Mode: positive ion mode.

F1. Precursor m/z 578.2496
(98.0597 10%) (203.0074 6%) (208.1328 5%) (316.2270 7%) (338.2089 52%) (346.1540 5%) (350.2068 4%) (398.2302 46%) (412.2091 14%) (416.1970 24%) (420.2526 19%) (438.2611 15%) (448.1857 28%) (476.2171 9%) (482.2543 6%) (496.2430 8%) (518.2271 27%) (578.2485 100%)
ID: [M+Na]+ of C28H42ClNO8; a weak lead is Spliceostatin F, CC(=O)OC(C)C=CC(=O)NC1CC(C)C(CC=C(C)C=CC2CC(O)(CCl)CC(CC(=O)O)O2)OC1C or something close to it. Retention time: 8.5 min.
Possible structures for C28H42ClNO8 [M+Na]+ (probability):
0.41 Spliceostatin F, CC(=O)OC(C)C=CC(=O)NC1CC(C)C(CC=C(C)C=CC2CC(O)(CCl)CC(CC(=O)O)O2)OC1C
0.59 other
Assigned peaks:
m/z 578.2485 precursor
m/z 518.2271 C26H38ClNNaO6+ (C2H4O2 lost)
m/z 496.2430 C24H40ClNNaO6+ (C4H2O2 lost)
m/z 476.2171 C24H36ClNNaO5+
m/z 448.1857 C22H32ClNNaO5+
m/z 438.2611 C25H37NNaO4+
m/z 416.1970 C22H32ClNNaO3+
m/z 346.1540 C18H26ClNNaO2+
m/z 316.2270 C20H30NO2+
m/z 208.1328 C12H18NO2+
m/z 203.0074 C6H9ClNaO4+
m/z 98.0597 C5H8NO+

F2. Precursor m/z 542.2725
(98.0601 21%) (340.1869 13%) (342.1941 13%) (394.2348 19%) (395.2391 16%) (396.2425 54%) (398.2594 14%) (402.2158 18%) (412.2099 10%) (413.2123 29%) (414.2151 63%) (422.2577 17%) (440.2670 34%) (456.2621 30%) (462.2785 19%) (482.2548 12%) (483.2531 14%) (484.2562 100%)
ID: C28H41NNaO8+; most likely C28H41NO8 as [M+Na]+. No structure assigned. This scan alone may not settle the call. Retention time: 8.4 min.
Possible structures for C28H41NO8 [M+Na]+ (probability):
0.23 Thailanstatin D, CC(=O)OC(C)C=CC(=O)NC1CC(C)C(CC=C(C)C=CC2CC3(CO3)CC(CC(=O)O)O2)OC1C
0.06 Spliceostatin D, C=C1CC(CC(=O)O)OC(C=CC(C)=CCC2OC(C)C(NC(=O)C=CC(C)OC(C)=O)CC2C)C1O
0.04 C=C1OC12CC(C)(O)OC(C=CC(C)=CCC1OC(C)C(NC(=O)C=CC(C)OC(C)=O)CC1C)C2O
0.67 other
Assigned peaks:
m/z 482.2548 C28H36NO6+ (H5NaO2 lost)
m/z 395.2391 C20H36NaO6+
m/z 394.2348 C23H33NNaO3+
m/z 340.1869 C19H27NNaO3+
m/z 98.0601 C5H8NO+

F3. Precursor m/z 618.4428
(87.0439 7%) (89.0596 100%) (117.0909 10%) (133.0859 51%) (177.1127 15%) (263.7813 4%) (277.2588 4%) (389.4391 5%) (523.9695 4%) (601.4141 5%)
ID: C29H64NO12+; most likely C29H60O12 as [M+NH4]+. No structure assigned. Likely class: Organooxygen compounds. Retention time: 8.9 min.
Possible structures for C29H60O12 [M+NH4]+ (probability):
0.10 CC(CO)OCC(C)OCC(C)OCC(C)OCC(C)OCC(C)OCC(C)OCCOCCOCCOCCO (in silico)
0.90 other
Assigned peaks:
m/z 601.4141 C29H61O12+ (NH3 lost)
m/z 177.1127 C8H17O4+
m/z 117.0909 C6H13O2+
m/z 89.0596 C4H9O2+
m/z 87.0439 C4H7O2+

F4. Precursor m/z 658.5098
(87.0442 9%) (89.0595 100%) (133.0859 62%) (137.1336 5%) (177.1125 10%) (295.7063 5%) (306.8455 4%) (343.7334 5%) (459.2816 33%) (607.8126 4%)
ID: C33H72NO11+; most likely C33H68O11 as [M+NH4]+. No structure assigned. Likely class: Organooxygen compounds. Retention time: 9.0 min.
Possible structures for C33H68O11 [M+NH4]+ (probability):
0.23 C13-Alcohol-10-ethoxylate, CCCCCCCCCCCCCOCCOCCOCCOCCOCCOCCOCCOCCOCCOCCO
0.20 CCCCCCCCCCCC(C)OCCOCCOCCOCCOCCOCCOCCOCCOCCOCCO
0.05 CC(C)CCCCCCCCCCOCCOCCOCCOCCOCCOCCOCCOCCOCCOCCO
0.52 other
Assigned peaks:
m/z 459.2816 C20H43O11+
m/z 177.1125 C8H17O4+
m/z 89.0595 C4H9O2+
m/z 87.0442 C4H7O2+

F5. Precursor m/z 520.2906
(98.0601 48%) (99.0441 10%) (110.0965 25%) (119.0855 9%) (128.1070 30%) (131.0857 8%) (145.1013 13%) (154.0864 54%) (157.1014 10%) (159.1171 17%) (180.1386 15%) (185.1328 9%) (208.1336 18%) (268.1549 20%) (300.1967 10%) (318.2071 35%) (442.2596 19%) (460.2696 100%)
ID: [M+H]+ of C28H41NO8; a weak lead is CC(=O)OC(C)C=CC(=O)NC1CC(C)C(CC=C(C)C=CC2OC(CC=O)CC3(CO3)C2O)OC1C or something close to it. Retention time: 8.4 min.
Possible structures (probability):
0.20 Thailanstatin D, CC(=O)OC(C)C=CC(=O)NC1CC(C)C(CC=C(C)C=CC2CC3(CO3)CC(CC(=O)O)O2)OC1C as [M+H]+
0.04 CC(=O)OC(C)C=CC(=O)NC1CC(C)C(CC=C(C)C=CC2OC(CC(=O)O)CC(CO)C2O)OC1C as [M+H-H2O]+
0.04 CC(=O)OC(C)C=CC(=O)NC1CC(C)C(CC=C(C)C=CC2OC(CC=O)CC3(CO3)C2O)OC1C as [M+H]+
0.72 other
Assigned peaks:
m/z 460.2696 C26H38NO6+ (C2H4O2 lost)
m/z 442.2596 C26H36NO5+ (C2H6O3 lost)
m/z 318.2071 C19H28NO3+
m/z 300.1967 C19H26NO2+
m/z 268.1549 C14H22NO4+
m/z 208.1336 C12H18NO2+
m/z 185.1328 C14H17+
m/z 180.1386 C11H18NO+
m/z 159.1171 C12H15+
m/z 157.1014 C12H13+
m/z 154.0864 C8H12NO2+
m/z 145.1013 C11H13+
m/z 131.0857 C10H11+
m/z 128.1070 C7H14NO+
m/z 119.0855 C9H11+
m/z 110.0965 C7H12N+
m/z 99.0441 C5H7O2+
m/z 98.0601 C5H8NO+

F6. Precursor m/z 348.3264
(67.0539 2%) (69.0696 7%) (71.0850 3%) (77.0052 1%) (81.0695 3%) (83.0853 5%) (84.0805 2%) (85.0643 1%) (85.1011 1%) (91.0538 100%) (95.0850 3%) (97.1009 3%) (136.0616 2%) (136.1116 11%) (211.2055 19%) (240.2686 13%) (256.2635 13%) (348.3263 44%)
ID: C23H42NO+; most likely C23H42NO as [M]+. No structure assigned. Likely class: Benzene and substituted derivatives. Retention time: 8.9 min.
Assigned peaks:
m/z 348.3263 precursor
m/z 256.2635 C16H34NO+ (C7H8 lost)
m/z 240.2686 C16H34N+
m/z 211.2055 C14H27O+
m/z 136.1116 C9H14N+
m/z 91.0538 C7H7+
m/z 83.0853 C6H11+
m/z 69.0696 C5H9+

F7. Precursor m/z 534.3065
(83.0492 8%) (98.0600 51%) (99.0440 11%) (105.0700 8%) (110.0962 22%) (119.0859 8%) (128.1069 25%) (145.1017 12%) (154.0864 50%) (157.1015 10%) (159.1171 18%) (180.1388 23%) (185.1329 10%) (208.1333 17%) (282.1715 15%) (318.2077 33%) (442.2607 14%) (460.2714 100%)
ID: Composition C29H44NO8+; not identified further. Retention time: 8.9 min.
Assigned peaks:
m/z 208.1333 C12H18NO2+
m/z 185.1329 C14H17+
m/z 180.1388 C11H18NO+
m/z 159.1171 C12H15+
m/z 157.1015 C12H13+
m/z 154.0864 C8H12NO2+
m/z 145.1017 C11H13+
m/z 128.1069 C7H14NO+
m/z 119.0859 C9H11+
m/z 110.0962 C7H12N+
m/z 105.0700 C8H9+
m/z 99.0440 C5H7O2+
m/z 98.0600 C5H8NO+
m/z 83.0492 C5H7O+

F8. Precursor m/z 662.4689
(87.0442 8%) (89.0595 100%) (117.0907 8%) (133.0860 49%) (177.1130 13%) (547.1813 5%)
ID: C31H68NO13+; most likely C31H64O13 as [M+NH4]+. No structure assigned. Retention time: 8.9 min.
Possible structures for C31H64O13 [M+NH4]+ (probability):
0.19 CCCCCCCOCCOCCOCCOCCOCCOCCOCCOCCOCCOCCOCCOCCO
0.07 CC(CO)OCC(C)OCC(C)OCC(C)OCC(C)OCC(C)OCC(C)OCCOCCOCCOCCOCCO (in silico)
0.74 other
Assigned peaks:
m/z 177.1130 C8H17O4+
m/z 117.0907 C6H13O2+
m/z 89.0595 C4H9O2+
m/z 87.0442 C4H7O2+

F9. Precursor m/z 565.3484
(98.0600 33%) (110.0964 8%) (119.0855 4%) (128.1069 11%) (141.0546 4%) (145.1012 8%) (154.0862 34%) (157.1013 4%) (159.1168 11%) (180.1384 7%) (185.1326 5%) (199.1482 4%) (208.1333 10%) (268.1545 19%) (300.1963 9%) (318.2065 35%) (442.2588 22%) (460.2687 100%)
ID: C30H49N2O8+; most likely C30H45NO8 as [M+NH4]+. No structure assigned. Retention time: 8.4 min.
Possible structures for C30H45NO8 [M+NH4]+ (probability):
0.09 CC(C=CC1CC2(CO2)CC(CC(=O)O)O1)=CCC1OC(C)C(NC(=O)C=CC(C)OC(=O)C(C)C)CC1C (in silico)
0.06 COC(=O)CC1CC2(CO2)C(C)C(C=CC(C)=CCC2OC(C)C(NC(=O)C=CC(C)OC(C)=O)CC2C)O1
0.06 CCC(=O)CC1CC2(CO2)C(O)C(C=CC(C)=CCC2OC(C)C(NC(=O)C=CC(C)OC(C)=O)CC2C)O1
0.79 other
Assigned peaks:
m/z 460.2687 C26H38NO6+
m/z 318.2065 C19H28NO3+
m/z 300.1963 C19H26NO2+
m/z 268.1545 C14H22NO4+
m/z 208.1333 C12H18NO2+
m/z 199.1482 C15H19+
m/z 185.1326 C14H17+
m/z 180.1384 C11H18NO+
m/z 159.1168 C12H15+
m/z 157.1013 C12H13+
m/z 154.0862 C8H12NO2+
m/z 145.1012 C11H13+
m/z 141.0546 C7H9O3+
m/z 128.1069 C7H14NO+
m/z 119.0855 C9H11+
m/z 110.0964 C7H12N+
m/z 98.0600 C5H8NO+

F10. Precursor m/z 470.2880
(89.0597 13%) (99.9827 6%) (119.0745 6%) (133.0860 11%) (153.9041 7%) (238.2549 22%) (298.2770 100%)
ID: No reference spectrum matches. Ranked ion formulas (unconfirmed): C21H45NO8P+ 0.16. By mass alone: 89.0597 C4H9O2+. Retention time: 9.0 min.

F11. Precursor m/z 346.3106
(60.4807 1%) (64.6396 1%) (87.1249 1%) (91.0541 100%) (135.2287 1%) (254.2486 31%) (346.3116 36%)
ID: C23H40NO+; most likely C23H40NO as [M]+. No structure assigned. Likely class: Benzene and substituted derivatives. Retention time: 8.5 min.
Possible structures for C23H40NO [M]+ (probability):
0.06 CC(=O)CCCCCCCCCCCC[N+](C)(C)Cc1ccccc1
0.04 CCCCCCCCCCCC(=O)CC[N+](C)(C)Cc1ccccc1 (in silico)
0.03 CCCCCCCCC(=O)CCCCC[N+](C)(C)Cc1ccccc1 (in silico)
0.87 other
Assigned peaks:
m/z 346.3116 precursor
m/z 254.2486 C16H32NO+ (C7H8 lost)
m/z 91.0541 C7H7+

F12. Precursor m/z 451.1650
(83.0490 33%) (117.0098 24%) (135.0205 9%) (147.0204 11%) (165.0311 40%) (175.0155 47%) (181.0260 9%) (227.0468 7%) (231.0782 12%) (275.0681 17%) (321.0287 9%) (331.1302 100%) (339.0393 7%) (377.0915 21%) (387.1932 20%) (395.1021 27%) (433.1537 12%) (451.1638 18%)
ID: Tentative composition C19H33O8P2+. Retention time: 8.5 min.
Assigned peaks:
m/z 451.1638 precursor
m/z 433.1537 C19H31O7P2+ (H2O lost)
m/z 395.1021 C15H25O8P2+ (C4H8 lost)
m/z 377.0915 C15H23O7P2+ (C4H10O lost)
m/z 339.0393 C11H17O8P2+
m/z 321.0287 C11H15O7P2+
m/z 231.0782 C10H16O4P+
m/z 227.0468 C10H12O4P+
m/z 181.0260 C5H10O5P+
m/z 175.0155 C6H8O4P+
m/z 165.0311 C5H10O4P+
m/z 147.0204 C5H8O3P+
m/z 135.0205 C4H8O3P+
m/z 83.0490 C5H7O+

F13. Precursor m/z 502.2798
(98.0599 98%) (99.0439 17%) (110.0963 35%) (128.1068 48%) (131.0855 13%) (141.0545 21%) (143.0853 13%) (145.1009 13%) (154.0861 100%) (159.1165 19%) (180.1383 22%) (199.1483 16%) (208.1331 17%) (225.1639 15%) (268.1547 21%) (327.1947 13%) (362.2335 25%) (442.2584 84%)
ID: [M+H-H2O]+ of C28H41NO8; a weak lead is CC(=O)OC(C)C=CC(=O)NC1CC(C)C(CC=C(C)C=CC2OC(CC=O)CC3(CO3)C2O)OC1C or something close to it. Retention time: 8.4 min.
Possible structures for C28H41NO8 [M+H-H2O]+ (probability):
0.19 Thailanstatin D, CC(=O)OC(C)C=CC(=O)NC1CC(C)C(CC=C(C)C=CC2CC3(CO3)CC(CC(=O)O)O2)OC1C
0.07 CC(=O)OC(C)C=CC(=O)NC1CC(C)C(CC=C(C)C=CC2OC(CC=O)CC3(CO3)C2O)OC1C
0.06 Spliceostatin D, C=C1CC(CC(=O)O)OC(C=CC(C)=CCC2OC(C)C(NC(=O)C=CC(C)OC(C)=O)CC2C)C1O
0.68 other
Assigned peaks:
m/z 442.2584 C26H36NO5+ (C2H4O2 lost)
m/z 362.2335 C21H32NO4+
m/z 327.1947 C21H27O3+
m/z 268.1547 C14H22NO4+
m/z 225.1639 C17H21+
m/z 208.1331 C12H18NO2+
m/z 199.1483 C15H19+
m/z 180.1383 C11H18NO+
m/z 159.1165 C12H15+
m/z 154.0861 C8H12NO2+
m/z 145.1009 C11H13+
m/z 143.0853 C11H11+
m/z 141.0545 C7H9O3+
m/z 131.0855 C10H11+
m/z 128.1068 C7H14NO+
m/z 110.0963 C7H12N+
m/z 99.0439 C5H7O2+
m/z 98.0599 C5H8NO+

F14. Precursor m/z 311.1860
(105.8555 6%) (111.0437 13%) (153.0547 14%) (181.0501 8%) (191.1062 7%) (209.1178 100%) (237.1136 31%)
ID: C17H27O5+; most likely C17H26O5 as [M+H]+. No structure assigned. Retention time: 8.9 min.
Assigned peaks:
m/z 209.1178 C12H17O3+
m/z 191.1062 C12H15O2+
m/z 181.0501 C9H9O4+
m/z 153.0547 C8H9O3+
m/z 111.0437 C6H7O2+

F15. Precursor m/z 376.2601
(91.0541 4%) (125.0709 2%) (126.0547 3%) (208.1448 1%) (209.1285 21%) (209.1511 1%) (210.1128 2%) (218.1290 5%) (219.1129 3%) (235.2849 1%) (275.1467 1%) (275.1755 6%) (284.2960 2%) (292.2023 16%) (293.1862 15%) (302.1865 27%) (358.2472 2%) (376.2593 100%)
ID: Tentatively CC(C)(C)C(=O)Nc1cc(NC(=O)C(C)(C)C)cc(NC(=O)C(C)(C)C)c1 (C21H33N3O3, [M+H]+). Likely class: Benzene and substituted derivatives. Retention time: 8.9 min.
Possible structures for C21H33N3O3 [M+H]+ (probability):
0.69 CC(C)(C)C(=O)Nc1cc(NC(=O)C(C)(C)C)cc(NC(=O)C(C)(C)C)c1
0.31 other
Assigned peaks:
m/z 376.2593 precursor
m/z 358.2472 C21H32N3O2+ (H2O lost)
m/z 302.1865 C17H24N3O2+ (C4H10O lost)
m/z 293.1862 C16H25N2O3+ (C5H9N lost)
m/z 292.2023 C16H26N3O2+ (C5H8O lost)
m/z 275.1755 C16H23N2O2+
m/z 219.1129 C12H15N2O2+
m/z 218.1290 C12H16N3O+
m/z 210.1128 C11H16NO3+
m/z 209.1285 C11H17N2O2+
m/z 208.1448 C11H18N3O+
m/z 126.0547 C6H8NO2+
m/z 125.0709 C6H9N2O+
m/z 91.0541 C7H7+

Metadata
Species: Burkholderia
Mass spectrometer: Orbitrap ID-X
Method: Orbitrap ID-X LC-MS/MS
Extract: methanol pellet extraction
Title: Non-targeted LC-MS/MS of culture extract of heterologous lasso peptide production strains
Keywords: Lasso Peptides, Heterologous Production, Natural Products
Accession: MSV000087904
